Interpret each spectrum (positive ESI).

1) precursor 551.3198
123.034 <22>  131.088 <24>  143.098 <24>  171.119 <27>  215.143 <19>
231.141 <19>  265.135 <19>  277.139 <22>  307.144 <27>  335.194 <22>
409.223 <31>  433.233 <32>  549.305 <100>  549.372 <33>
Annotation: Formula: undetermined. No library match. It comes off at 271 s.

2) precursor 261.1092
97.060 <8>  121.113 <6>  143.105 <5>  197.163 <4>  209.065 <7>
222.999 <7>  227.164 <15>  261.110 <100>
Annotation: Ion formula C13H18NaO4+; adduct and structure open. A better scan would help confirm this. It comes off at 276 s.

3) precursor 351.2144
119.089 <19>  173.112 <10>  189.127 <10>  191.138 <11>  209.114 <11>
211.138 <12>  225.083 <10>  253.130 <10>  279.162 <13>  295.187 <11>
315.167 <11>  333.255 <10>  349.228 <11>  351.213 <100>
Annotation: Tentative composition C20H31O5+. A better scan would help confirm this. It comes off at 270 s.

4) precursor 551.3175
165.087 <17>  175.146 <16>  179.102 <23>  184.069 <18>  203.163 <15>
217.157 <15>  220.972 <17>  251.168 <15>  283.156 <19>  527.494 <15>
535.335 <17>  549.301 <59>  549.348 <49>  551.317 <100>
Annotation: Tentative composition C28H48NaO9+. It comes off at 270 s.

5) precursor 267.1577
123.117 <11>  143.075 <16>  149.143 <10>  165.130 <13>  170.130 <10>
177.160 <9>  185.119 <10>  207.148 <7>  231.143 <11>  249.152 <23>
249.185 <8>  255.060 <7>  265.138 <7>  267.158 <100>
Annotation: Tentative composition C15H23O4+. A better scan would help confirm this. It comes off at 270 s.

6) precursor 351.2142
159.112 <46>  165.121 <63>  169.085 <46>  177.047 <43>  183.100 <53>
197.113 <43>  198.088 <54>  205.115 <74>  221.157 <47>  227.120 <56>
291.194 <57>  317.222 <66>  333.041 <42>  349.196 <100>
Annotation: Mass differences fit C2H4O2 to 291.194. Formula: undetermined. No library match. It comes off at 273 s.

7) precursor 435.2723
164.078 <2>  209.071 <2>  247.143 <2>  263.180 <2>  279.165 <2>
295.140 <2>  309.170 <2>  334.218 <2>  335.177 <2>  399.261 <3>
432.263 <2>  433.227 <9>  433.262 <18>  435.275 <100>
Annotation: Tentative composition C25H39O6+. A better scan would help confirm this. It comes off at 281 s.

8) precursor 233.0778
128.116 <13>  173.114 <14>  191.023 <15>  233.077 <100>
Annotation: Tentative composition C11H14NaO4+. A better scan would help confirm this. It comes off at 272 s.

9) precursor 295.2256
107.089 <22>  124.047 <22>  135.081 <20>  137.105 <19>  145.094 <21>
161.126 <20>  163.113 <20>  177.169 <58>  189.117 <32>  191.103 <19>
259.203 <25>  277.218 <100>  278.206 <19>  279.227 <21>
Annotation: Ion formula C18H31O3+; adduct and structure open. Some main peaks are unassigned, so the spectrum may be mixed. It comes off at 281 s.

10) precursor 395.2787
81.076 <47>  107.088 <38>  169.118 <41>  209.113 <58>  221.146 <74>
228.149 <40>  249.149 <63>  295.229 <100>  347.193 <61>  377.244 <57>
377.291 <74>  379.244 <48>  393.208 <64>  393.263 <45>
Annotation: Tentative composition C23H39O5+. Some main peaks are unassigned, so the spectrum may be mixed. It comes off at 281 s.

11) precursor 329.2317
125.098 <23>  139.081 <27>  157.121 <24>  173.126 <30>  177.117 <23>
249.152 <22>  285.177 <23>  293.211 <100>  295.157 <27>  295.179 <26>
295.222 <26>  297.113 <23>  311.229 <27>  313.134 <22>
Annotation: Tentative composition C18H33O5+. Some main peaks are unassigned, so the spectrum may be mixed. It comes off at 270 s.

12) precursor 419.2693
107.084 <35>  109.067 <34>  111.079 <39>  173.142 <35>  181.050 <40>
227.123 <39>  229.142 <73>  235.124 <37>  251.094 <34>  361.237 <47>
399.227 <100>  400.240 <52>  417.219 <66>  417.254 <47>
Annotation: Formula: undetermined. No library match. It comes off at 280 s.

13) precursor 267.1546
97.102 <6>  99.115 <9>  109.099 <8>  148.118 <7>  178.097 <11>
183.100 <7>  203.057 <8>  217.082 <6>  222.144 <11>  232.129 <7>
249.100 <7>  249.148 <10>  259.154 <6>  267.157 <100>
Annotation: Tentative composition C13H24NaO4+. A better scan would help confirm this. It comes off at 280 s.

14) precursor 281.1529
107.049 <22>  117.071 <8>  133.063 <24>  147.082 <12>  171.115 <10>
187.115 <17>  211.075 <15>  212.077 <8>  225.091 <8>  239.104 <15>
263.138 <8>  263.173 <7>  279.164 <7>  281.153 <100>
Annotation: Ion formula C19H21O2+; adduct and structure open. It comes off at 275 s.

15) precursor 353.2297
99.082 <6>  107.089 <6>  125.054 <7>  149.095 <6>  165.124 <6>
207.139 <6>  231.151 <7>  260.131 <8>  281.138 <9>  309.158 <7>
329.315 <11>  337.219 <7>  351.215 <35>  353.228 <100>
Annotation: Formula: undetermined. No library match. It comes off at 267 s.

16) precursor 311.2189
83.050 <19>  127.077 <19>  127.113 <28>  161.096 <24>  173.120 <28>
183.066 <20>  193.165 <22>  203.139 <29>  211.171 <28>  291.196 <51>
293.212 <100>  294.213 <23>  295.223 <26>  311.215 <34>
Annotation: Tentative composition C18H31O4+. A better scan would help confirm this. It comes off at 271 s.

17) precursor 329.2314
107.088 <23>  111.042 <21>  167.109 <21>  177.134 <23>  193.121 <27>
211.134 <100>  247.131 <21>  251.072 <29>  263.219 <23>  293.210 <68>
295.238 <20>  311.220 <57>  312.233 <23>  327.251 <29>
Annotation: Ion formula C18H33O5+; adduct and structure open. Some main peaks are unassigned, so the spectrum may be mixed. It comes off at 267 s.

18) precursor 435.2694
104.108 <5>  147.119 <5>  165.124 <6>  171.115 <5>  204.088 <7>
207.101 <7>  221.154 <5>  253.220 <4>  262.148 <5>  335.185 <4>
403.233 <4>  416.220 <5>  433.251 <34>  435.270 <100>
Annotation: Tentative composition C25H39O6+. A better scan would help confirm this. It comes off at 271 s.

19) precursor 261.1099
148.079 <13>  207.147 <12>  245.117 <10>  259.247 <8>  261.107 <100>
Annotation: Tentative composition C13H18NaO4+. A better scan would help confirm this. It comes off at 280 s.

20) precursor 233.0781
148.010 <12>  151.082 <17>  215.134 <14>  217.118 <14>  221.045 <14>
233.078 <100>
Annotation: Tentative composition C11H14NaO4+. A better scan would help confirm this. It comes off at 270 s.

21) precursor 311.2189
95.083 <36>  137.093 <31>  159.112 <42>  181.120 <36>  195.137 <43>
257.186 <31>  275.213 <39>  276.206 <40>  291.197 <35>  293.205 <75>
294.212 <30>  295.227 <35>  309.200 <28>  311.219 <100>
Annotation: Ion formula C18H31O4+; adduct and structure open. A better scan would help confirm this. Some main peaks are unassigned, so the spectrum may be mixed. It comes off at 274 s.

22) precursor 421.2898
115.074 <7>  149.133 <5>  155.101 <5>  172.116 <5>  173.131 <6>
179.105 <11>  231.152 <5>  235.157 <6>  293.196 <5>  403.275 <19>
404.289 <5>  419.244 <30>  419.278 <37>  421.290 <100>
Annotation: Low-mass fragments fit 149.133 C11H17+. Formula: undetermined. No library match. It comes off at 273 s.

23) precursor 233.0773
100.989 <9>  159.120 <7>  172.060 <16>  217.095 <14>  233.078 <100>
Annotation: Tentative composition C11H14NaO4+. A better scan would help confirm this. It comes off at 269 s.

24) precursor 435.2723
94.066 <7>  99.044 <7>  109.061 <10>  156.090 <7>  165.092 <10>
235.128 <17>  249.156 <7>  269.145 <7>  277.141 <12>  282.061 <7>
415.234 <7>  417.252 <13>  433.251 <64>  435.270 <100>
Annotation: Tentative composition C25H39O6+. A better scan would help confirm this. It comes off at 270 s.

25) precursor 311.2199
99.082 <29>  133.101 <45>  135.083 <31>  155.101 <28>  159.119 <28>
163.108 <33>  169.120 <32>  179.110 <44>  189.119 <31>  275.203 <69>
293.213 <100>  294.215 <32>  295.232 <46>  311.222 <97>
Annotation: Tentative composition C18H31O4+. Some main peaks are unassigned, so the spectrum may be mixed. It comes off at 267 s.

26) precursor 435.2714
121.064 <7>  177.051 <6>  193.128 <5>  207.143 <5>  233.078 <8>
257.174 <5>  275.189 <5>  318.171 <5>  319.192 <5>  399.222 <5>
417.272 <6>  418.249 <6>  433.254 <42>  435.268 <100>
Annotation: Ranked ion formulas (unconfirmed): C24H36N4NaO2+ (score 0.10, explains 81%). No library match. It comes off at 268 s.

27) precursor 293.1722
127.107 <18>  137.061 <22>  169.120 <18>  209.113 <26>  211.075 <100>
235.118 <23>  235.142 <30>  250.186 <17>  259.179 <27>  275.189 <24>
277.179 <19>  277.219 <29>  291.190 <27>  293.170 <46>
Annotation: Tentative composition C15H26NaO4+. A better scan would help confirm this. Some main peaks are unassigned, so the spectrum may be mixed. It comes off at 276 s.

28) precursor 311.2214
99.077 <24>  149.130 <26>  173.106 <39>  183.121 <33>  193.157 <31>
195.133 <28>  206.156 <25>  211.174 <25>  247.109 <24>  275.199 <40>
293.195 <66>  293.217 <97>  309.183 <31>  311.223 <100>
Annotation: Tentative composition C18H31O4+. Some main peaks are unassigned, so the spectrum may be mixed. It comes off at 269 s.

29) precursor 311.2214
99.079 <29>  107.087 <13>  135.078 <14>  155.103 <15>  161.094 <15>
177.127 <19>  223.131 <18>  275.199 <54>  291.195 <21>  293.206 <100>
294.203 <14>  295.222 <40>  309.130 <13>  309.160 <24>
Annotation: Likely formula C18H30O4 ([M+H]+, ion C18H31O4+). It comes off at 272 s.

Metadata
Organism: Homo sapiens
MS platform: maXis
Preparation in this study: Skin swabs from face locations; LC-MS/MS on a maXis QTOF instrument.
Sample: material: facial skin swab; time: day 1, 8 hours after first use; treatment: Colgate facial cleanser
Data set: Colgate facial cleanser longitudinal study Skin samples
